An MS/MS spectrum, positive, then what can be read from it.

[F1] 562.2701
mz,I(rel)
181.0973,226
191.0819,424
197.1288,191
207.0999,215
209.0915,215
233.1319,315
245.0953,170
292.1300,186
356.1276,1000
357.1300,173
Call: Likely formula C23H39N5O11 ([M+H]+, ion C23H40N5O11+). A better scan would help confirm this. RT 2.4 min.

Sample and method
Organism: Escherichia coli
Mass spectrometer: impact HD
Sample: extract: methanol-water (4:1)
Study: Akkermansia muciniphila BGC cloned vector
Keywords: Gut microbiome, Akkermansia muciniphila
